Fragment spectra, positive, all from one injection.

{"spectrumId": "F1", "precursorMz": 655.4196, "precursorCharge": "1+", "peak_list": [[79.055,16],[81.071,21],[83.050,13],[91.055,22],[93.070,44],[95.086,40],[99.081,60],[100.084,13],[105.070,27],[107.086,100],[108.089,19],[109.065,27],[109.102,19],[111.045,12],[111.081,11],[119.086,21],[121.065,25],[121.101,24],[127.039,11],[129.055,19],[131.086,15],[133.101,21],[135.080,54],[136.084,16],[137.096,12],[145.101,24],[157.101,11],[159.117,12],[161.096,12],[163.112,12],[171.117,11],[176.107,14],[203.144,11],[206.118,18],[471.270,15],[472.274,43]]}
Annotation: Ion formula probably C37H60NaO8+. This scan alone may not settle the call. (p = 0.62). tR 13.5 min.
Fragment ions: m/z 203.144 C14H19O+ | m/z 171.117 C13H15+ | m/z 163.112 C11H15O+ | m/z 161.096 C11H13O+ | m/z 159.117 C12H15+ | m/z 157.101 C12H13+ | m/z 145.101 C11H13+ | m/z 137.096 C9H13O+ | m/z 135.080 C9H11O+ | m/z 133.101 C10H13+ | m/z 131.086 C10H11+ | m/z 129.055 C6H9O3+ | m/z 127.039 C6H7O3+ | m/z 121.101 C9H13+ | m/z 121.065 C8H9O+ | m/z 119.086 C9H11+ | m/z 111.081 C7H11O+ | m/z 111.045 C6H7O2+ | m/z 109.102 C8H13+ | m/z 109.065 C7H9O+ | m/z 107.086 C8H11+ | m/z 105.070 C8H9+ | m/z 99.081 C6H11O+ | m/z 95.086 C7H11+ | m/z 93.070 C7H9+ | m/z 91.055 C7H7+ | m/z 83.050 C5H7O+ | m/z 81.071 C6H9+ | m/z 79.055 C6H7+

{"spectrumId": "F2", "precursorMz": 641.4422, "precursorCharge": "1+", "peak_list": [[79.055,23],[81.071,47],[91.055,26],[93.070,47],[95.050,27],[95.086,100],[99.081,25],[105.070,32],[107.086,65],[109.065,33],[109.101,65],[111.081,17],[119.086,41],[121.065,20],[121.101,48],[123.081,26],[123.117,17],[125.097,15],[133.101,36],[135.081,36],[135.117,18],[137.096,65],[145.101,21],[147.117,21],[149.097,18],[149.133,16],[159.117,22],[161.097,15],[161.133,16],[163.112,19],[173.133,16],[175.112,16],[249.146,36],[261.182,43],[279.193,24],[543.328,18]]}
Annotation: By mass alone: 173.133 C13H17+, 161.133 C12H17+, 159.117 C12H15+, 149.133 C11H17+, 149.097 C10H13O+, 147.117 C11H15+, 145.101 C11H13+, 137.096 C9H13O+, 135.117 C10H15+, 135.081 C9H11O+, 133.101 C10H13+, 125.097 C8H13O+, 123.117 C9H15+, 123.081 C8H11O+, 121.101 C9H13+, 121.065 C8H9O+, 119.086 C9H11+, 111.081 C7H11O+, 109.101 C8H13+, 109.065 C7H9O+, 107.086 C8H11+, 105.070 C8H9+, 99.081 C6H11O+, 95.086 C7H11+, 95.050 C6H7O+, 93.070 C7H9+, 91.055 C7H7+, 81.071 C6H9+, 79.055 C6H7+. No confident formula. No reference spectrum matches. tR 13.5 min.

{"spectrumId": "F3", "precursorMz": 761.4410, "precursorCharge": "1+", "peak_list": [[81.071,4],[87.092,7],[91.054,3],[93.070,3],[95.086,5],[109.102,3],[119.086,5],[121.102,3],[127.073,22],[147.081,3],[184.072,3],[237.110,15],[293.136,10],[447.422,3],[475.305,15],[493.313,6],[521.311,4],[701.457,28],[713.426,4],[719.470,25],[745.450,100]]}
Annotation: Ion formula probably C40H66NaO12+. Another ion of the same compound would help confirm this. tR 13.5 min.

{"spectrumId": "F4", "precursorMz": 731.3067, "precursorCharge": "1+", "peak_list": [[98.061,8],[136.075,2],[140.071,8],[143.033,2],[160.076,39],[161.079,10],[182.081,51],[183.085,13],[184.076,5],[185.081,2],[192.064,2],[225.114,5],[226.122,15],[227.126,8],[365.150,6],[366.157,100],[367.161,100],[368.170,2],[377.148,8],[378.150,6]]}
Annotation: Possibly a dimer of the ion at 366.157. By mass alone: 140.071 C7H10NO2+, 98.061 C5H8NO+. No confident formula. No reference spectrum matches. tR 13.5 min.

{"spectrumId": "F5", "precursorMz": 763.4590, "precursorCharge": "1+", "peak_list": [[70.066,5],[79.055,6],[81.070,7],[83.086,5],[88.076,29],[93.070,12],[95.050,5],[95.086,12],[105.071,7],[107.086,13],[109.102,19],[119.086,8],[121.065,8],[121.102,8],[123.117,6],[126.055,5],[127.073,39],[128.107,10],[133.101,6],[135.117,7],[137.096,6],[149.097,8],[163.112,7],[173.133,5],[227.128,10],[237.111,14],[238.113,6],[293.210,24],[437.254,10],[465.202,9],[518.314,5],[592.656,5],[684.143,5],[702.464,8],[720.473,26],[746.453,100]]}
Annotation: By mass alone: 173.133 C13H17+, 149.097 C10H13O+, 137.096 C9H13O+, 135.117 C10H15+, 133.101 C10H13+, 128.107 C7H14NO+, 123.117 C9H15+, 121.102 C9H13+, 121.065 C8H9O+, 119.086 C9H11+, 109.102 C8H13+, 107.086 C8H11+, 105.071 C8H9+, 95.086 C7H11+, 95.050 C6H7O+, 93.070 C7H9+, 88.076 C4H10NO+, 81.070 C6H9+. No confident formula. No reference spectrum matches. tR 13.6 min.

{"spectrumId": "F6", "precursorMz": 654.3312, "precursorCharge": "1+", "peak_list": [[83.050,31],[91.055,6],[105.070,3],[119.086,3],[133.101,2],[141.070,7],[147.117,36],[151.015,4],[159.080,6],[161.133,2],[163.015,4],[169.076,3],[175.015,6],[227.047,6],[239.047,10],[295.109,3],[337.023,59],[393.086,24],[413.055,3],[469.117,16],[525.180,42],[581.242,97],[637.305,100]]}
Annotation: Tentatively CC(C)(C)c1ccc(OP2(=O)OCC3(CO2)COP(=O)(Oc2ccc(C(C)(C)C)cc2C(C)(C)C)OC3)c(C(C)(C)C)c1 (C33H50O8P2, [M+NH4]+). (p = 0.65). tR 13.6 min.
Fragment ions: m/z 637.305 C33H51O8P2+ | m/z 581.242 C29H43O8P2+ | m/z 525.180 C25H35O8P2+ | m/z 469.117 C21H27O8P2+ | m/z 393.086 C15H23O8P2+ | m/z 337.023 C11H15O8P2+ | m/z 239.047 C11H12O4P+ | m/z 227.047 C10H12O4P+ | m/z 175.015 C6H8O4P+ | m/z 159.080 C11H11O+ | m/z 151.015 C4H8O4P+ | m/z 147.117 C11H15+ | m/z 141.070 C11H9+ | m/z 91.055 C7H7+ | m/z 83.050 C5H7O+
Structure candidates for C33H50O8P2 [M+NH4]+, most likely first: 0.65 CC(C)(C)c1ccc(OP2(=O)OCC3(CO2)COP(=O)(Oc2ccc(C(C)(C)C)cc2C(C)(C)C)OC3)c(C(C)(C)C)c1 | 0.35 not listed

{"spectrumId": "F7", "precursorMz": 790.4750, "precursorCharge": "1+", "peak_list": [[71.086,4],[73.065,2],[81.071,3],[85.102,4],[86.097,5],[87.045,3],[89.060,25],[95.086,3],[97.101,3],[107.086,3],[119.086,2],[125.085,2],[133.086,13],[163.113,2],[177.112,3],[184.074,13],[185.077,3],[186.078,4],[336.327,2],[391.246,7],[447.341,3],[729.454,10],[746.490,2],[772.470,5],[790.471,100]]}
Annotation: By mass alone: 133.086 C6H13O3+, 119.086 C9H11+, 107.086 C8H11+, 97.101 C7H13+, 95.086 C7H11+, 89.060 C4H9O2+, 87.045 C4H7O2+, 85.102 C6H13+, 81.071 C6H9+, 73.065 C4H9O+. No confident formula. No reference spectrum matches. tR 13.6 min.

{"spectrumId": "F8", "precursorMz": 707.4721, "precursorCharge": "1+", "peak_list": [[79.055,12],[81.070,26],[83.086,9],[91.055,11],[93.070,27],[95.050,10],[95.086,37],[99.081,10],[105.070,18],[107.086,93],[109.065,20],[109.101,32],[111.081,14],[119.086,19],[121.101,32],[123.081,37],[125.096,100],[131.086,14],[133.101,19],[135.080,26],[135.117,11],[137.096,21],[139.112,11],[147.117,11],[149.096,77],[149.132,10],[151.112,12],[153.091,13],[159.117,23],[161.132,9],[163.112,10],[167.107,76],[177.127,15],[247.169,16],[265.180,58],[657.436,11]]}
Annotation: Composition C40H67O10+; not identified further. (p = 0.93). tR 13.6 min.
Fragment ions: m/z 657.436 C39H61O8+ | m/z 265.180 C16H25O3+ | m/z 247.169 C16H23O2+ | m/z 177.127 C12H17O+ | m/z 167.107 C10H15O2+ | m/z 163.112 C11H15O+ | m/z 161.132 C12H17+ | m/z 159.117 C12H15+ | m/z 153.091 C9H13O2+ | m/z 151.112 C10H15O+ | m/z 149.132 C11H17+ | m/z 149.096 C10H13O+ | m/z 147.117 C11H15+ | m/z 139.112 C9H15O+ | m/z 137.096 C9H13O+ | m/z 135.117 C10H15+ | m/z 135.080 C9H11O+ | m/z 133.101 C10H13+ | m/z 131.086 C10H11+ | m/z 125.096 C8H13O+ | m/z 123.081 C8H11O+ | m/z 121.101 C9H13+ | m/z 119.086 C9H11+ | m/z 111.081 C7H11O+ | m/z 109.101 C8H13+ | m/z 109.065 C7H9O+ | m/z 107.086 C8H11+ | m/z 105.070 C8H9+ | m/z 99.081 C6H11O+ | m/z 95.086 C7H11+ | m/z 95.050 C6H7O+ | m/z 93.070 C7H9+ | m/z 91.055 C7H7+ | m/z 83.086 C6H11+ | m/z 81.070 C6H9+ | m/z 79.055 C6H7+
Structure candidates, most likely first: 0.30 Nigericin, COC1CC(CC2CCC(C)C(C(C)C(=O)O)O2)OC2(OC(C)(C3CCC(C)(C4OC(C5OC(O)(CO)C(C)CC5C)CC4C)O3)CC2C)C1C as [M+H-H2O]+ | 0.14 COC1CC(CC2CCC(C)C(C(C)C(=O)O)O2)OC2(OC(C)(C3CCC(C)(C4OC(C5OC(C=O)C(C)CC5C)CC4C)O3)CC2C)C1C as [M+H]+ | 0.05 Abierixin, COC1CC(CC(O)CCC(C)C=C(C)C(=O)O)OC2(OC(C)(C3CCC(C)(C4OC(C5OC(O)(CO)C(C)CC5C)CC4C)O3)CC2C)C1C as [M+H-H2O]+ | 0.51 not listed

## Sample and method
Organism: Streptomyces scabies
Acquired on: Q Exactive
Study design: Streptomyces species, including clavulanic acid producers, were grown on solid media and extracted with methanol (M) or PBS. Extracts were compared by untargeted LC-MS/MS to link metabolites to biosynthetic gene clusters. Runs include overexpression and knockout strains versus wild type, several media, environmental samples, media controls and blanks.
Genotype: knockout
Medium: MYM
Extract: methanol
Study: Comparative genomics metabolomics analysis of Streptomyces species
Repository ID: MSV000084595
